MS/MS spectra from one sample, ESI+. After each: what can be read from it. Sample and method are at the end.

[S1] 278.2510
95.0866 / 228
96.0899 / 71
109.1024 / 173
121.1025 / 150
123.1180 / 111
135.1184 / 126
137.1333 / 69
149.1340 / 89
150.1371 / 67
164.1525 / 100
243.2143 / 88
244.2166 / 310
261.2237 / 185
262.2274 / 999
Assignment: The ion is C18H32NO+. This scan alone may not settle the call. It comes off at 10.9 min.

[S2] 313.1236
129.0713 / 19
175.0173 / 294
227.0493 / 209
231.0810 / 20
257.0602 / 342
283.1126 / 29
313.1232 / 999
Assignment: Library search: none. Candidate ion formulas, none certain: C15H22O5P+ 0.31. Losses from the precursor: C4H8 to 257.0602. By mass alone: 129.0713 C10H9+. It comes off at 10.9 min.

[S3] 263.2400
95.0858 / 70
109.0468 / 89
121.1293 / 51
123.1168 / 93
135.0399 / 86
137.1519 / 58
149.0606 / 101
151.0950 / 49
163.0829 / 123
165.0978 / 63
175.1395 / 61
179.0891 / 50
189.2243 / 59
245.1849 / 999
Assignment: The ion is C18H31O+. This scan alone may not settle the call. Much of the strong signal is not assigned to this ion. It comes off at 11.1 min.

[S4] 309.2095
115.0401 / 171 = C5H7O3+
175.1134 / 306 = C12H15O+
179.1084 / 149 = C11H15O2+
193.1241 / 526 = C12H17O2+
203.1084 / 113
209.1190 / 169 = C12H17O3+
221.1195 / 555 = C13H17O3+ loss of C5H12O
249.1874 / 551 = C16H25O2+ loss of C2H4O2
253.1458 / 515 = C14H21O4+ loss of C4H8
273.1305 / 179
277.1823 / 999 = C17H25O3+ loss of CH4O
291.1982 / 291 = C18H27O3+ loss of H2O
292.2021 / 220
309.2076 / 987 = C18H29O4+ (precursor)
Assignment: C18H29O4+; most likely C18H28O4 as [M+H]+. No structure assigned. Estimated probability 0.73. It comes off at 11.2 min.

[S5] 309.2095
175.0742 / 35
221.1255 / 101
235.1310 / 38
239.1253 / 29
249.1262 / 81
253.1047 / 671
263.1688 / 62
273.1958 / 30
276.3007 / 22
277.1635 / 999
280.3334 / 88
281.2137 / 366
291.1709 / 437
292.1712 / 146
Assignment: The ion is C18H29O4+. This scan alone may not settle the call. Much of the strong signal is not assigned to this ion. It comes off at 11.2 min.

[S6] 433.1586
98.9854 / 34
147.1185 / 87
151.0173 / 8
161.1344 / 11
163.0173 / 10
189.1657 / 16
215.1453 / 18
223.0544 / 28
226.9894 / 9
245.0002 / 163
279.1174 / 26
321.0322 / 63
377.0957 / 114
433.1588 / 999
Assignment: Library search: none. Formula: undetermined. Losses from the precursor: C4H8 to 377.0957. By mass alone: 161.1344 C12H17+, 147.1185 C11H15+. It comes off at 11.3 min.

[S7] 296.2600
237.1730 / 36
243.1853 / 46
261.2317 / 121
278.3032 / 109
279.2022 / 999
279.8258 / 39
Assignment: Best ion formula, uncertain: C18H34NO2+. Much of the strong signal is not assigned to this ion. It comes off at 11.5 min.

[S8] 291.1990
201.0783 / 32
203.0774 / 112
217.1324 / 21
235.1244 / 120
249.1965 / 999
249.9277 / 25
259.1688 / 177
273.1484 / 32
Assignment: The ion is C18H27O3+. This scan alone may not settle the call. Much of the strong signal is not assigned to this ion. It comes off at 11.6 min.

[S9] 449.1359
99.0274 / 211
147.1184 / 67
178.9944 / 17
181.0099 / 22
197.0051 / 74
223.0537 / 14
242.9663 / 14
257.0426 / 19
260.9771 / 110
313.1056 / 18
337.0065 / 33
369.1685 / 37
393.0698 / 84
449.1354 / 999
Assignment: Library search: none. Formula: undetermined. Losses from the precursor: HPO3 to 369.1685. By mass alone: 147.1184 C11H15+. It comes off at 11.8 min.

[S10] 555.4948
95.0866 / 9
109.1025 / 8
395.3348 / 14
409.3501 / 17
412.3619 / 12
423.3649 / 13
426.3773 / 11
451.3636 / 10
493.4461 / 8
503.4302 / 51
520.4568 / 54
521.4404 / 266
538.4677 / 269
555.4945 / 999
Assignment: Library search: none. Candidate ion formulas, none certain: C36H63N2O2+ 0.38. Losses from the precursor: NH3 to 538.4677, H2O + NH3 to 520.4568. It comes off at 11.9 min.

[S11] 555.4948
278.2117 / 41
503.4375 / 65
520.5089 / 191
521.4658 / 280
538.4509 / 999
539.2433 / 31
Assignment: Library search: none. Candidate ion formulas, none certain: C36H63N2O2+ 0.17. It comes off at 11.9 min.

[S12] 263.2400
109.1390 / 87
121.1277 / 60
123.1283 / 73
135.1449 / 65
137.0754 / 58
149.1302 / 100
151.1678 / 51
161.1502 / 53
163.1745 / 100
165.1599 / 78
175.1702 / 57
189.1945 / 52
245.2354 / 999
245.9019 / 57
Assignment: The ion is C18H31O+. This scan alone may not settle the call. Much of the strong signal is not assigned to this ion. It comes off at 12.1 min.

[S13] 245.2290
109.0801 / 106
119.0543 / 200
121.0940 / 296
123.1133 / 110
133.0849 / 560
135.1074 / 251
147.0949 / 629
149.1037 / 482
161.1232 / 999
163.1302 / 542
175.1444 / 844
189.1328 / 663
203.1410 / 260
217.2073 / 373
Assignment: Best ion formula, uncertain: C18H29+. This scan alone may not settle the call. Much of the strong signal is not assigned to this ion. It comes off at 12.2 min.

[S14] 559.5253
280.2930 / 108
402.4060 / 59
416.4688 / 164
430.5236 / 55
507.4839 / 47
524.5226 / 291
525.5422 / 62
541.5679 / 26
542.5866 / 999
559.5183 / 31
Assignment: Best ion formula, uncertain: C36H67N2O2+. This scan alone may not settle the call. Much of the strong signal is not assigned to this ion. It comes off at 12.3 min.

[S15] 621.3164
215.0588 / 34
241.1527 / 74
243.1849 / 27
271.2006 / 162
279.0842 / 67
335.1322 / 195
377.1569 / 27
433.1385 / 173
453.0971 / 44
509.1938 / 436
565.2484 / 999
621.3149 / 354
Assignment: The ion is C33H51O7P2+. This scan alone may not settle the call. It comes off at 12.4 min.

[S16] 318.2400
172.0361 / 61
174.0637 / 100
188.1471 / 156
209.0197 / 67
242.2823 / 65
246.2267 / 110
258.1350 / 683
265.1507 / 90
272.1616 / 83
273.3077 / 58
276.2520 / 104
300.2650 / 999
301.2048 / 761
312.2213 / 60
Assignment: Best ion formula, uncertain: C18H33NNaO2+. This ion alone may not settle the call. Much of the strong signal is not assigned to this ion. It comes off at 12.5 min.

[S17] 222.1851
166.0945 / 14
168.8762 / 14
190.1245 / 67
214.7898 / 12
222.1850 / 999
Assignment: Best ion formula, uncertain: C12H25NNaO+. This ion alone may not settle the call. It comes off at 12.6 min.

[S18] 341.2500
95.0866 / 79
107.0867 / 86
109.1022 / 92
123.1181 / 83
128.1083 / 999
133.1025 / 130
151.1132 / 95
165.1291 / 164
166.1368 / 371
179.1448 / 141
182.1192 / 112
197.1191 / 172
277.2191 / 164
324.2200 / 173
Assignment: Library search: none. Formula: undetermined. By mass alone: 133.1025 C10H13+, 123.1181 C9H15+, 109.1022 C8H13+, 107.0867 C8H11+, 95.0866 C7H11+. It comes off at 12.6 min.

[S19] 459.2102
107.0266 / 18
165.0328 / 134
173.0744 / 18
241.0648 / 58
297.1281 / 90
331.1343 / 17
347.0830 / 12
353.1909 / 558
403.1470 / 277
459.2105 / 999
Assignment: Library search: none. Candidate ion formulas, none certain: C22H37O6P2+ 0.17. Losses from the precursor: C4H8 to 403.1470. It comes off at 12.6 min.

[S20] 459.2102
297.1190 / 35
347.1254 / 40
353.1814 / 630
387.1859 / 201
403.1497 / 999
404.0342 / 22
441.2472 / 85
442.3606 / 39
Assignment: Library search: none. Candidate ion formulas, none certain: C23H31N4O4S+ 0.12. Losses from the precursor: C4H8 to 403.1497. It comes off at 12.6 min.

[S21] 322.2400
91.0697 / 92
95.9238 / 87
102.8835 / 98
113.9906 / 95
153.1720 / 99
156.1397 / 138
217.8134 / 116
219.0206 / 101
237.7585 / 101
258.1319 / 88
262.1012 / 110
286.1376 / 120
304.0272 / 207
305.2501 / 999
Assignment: Best ion formula, uncertain: C19H32NO3+. This scan alone may not settle the call. It comes off at 12.8 min.

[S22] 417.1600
117.0111 / 562
147.0220 / 121 = C5H8O3P+
147.1184 / 54 = C11H15+
159.0212 / 14
165.0327 / 148
210.9937 / 41 = C5H9O5P2+
215.0847 / 19
229.0043 / 93 = C5H11O6P2+
305.0371 / 54 = C11H15O6P2+
331.0886 / 59 = C14H21O5P2+ loss of C5H10O
353.1904 / 13
361.0999 / 270 = C15H23O6P2+ loss of C4H8
387.1524 / 67 = C18H29O5P2+ loss of CH2O
417.1626 / 999 = C19H31O6P2+ (precursor)
Assignment: Tentatively CC(C)(C)c1ccc(OP2OCC3(COP(O)OC3)CO2)c(C(C)(C)C)c1 or a related isomer (C19H30O6P2, [M+H]+). Estimated probability 0.52. It comes off at 12.9 min.
Ranked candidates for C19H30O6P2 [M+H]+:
  CC(C)(C)c1ccc(OP2OCC3(COP(O)OC3)CO2)c(C(C)(C)C)c1: 35%
  CC(C)(C)c1cccc(C(C)(C)C)c1OP1OCC2(COP(O)OC2)CO1 (in silico): 3%
  not listed: 62%

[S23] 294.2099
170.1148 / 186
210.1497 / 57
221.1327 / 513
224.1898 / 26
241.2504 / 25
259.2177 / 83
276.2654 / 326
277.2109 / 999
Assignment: Best ion formula, uncertain: C17H28NO3+. This scan alone may not settle the call. Much of the strong signal is not assigned to this ion. It comes off at 13.0 min.

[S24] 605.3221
159.1234 / 37
213.1596 / 39
215.1233 / 100
223.0202 / 93
241.0894 / 125 = C15H13O3+
243.1714 / 71
271.2090 / 401 = C19H27O+
279.1014 / 398
297.1381 / 147
335.1619 / 999
353.3177 / 49
437.1776 / 47
493.2267 / 239
549.3102 / 656
Assignment: Likely Bis (2,4-di-tert-butylphenyl) pentaerythritol diphosphite, CC(C)(C)c1ccc(OP2OCC3(CO2)COP(Oc2ccc(C(C)(C)C)cc2C(C)(C)C)OC3)c(C(C)(C)C)c1 (C33H50O6P2, [M+H]+). Likely class: Benzene and substituted derivatives. This scan alone may not settle the call. Estimated probability 0.73. It comes off at 13.0 min.
Ranked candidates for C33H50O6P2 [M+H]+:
  Bis (2,4-di-tert-butylphenyl) pentaerythritol diphosphite, CC(C)(C)c1ccc(OP2OCC3(CO2)COP(Oc2ccc(C(C)(C)C)cc2C(C)(C)C)OC3)c(C(C)(C)C)c1: 73%
  not listed: 27%

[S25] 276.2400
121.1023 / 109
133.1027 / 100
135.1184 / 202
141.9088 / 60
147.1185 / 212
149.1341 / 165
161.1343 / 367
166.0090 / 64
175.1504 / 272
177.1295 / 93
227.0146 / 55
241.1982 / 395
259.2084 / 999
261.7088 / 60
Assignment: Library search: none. Formula: undetermined. It comes off at 13.4 min.

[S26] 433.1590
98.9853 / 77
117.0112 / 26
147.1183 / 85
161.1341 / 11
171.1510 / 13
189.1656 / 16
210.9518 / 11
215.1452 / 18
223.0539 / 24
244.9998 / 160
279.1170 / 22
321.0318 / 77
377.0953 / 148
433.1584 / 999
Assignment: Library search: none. Formula: undetermined. Losses from the precursor: C4H8 to 377.0953. By mass alone: 161.1341 C12H17+, 147.1183 C11H15+. It comes off at 13.4 min.

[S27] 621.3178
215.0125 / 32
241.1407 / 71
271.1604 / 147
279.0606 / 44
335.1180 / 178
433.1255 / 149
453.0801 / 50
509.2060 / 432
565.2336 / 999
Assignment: The ion is C33H51O7P2+. This scan alone may not settle the call. Much of the strong signal is not assigned to this ion. It comes off at 13.5 min.

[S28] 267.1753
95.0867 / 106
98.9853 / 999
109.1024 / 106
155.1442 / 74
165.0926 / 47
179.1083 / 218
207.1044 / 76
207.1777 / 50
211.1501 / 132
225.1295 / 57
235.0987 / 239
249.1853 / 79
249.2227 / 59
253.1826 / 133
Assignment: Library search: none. Formula: undetermined. By mass alone: 109.1024 C8H13+, 95.0867 C7H11+. It comes off at 13.6 min.

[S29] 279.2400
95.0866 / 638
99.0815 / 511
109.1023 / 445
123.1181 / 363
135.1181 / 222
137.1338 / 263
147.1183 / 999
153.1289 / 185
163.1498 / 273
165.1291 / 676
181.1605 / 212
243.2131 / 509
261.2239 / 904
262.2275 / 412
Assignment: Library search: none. Formula: undetermined. It comes off at 13.6 min.

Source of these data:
Source: Mus musculus
Mass spectrometer: LTQ Orbitrap Velos
Preparation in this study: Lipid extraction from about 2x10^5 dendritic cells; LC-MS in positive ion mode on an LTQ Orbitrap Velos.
Method: lipidomics, positive mode, LTQ Orbitrap Velos
Material: dendritic cells
Treatment: untreated
Time: 0 h
Project: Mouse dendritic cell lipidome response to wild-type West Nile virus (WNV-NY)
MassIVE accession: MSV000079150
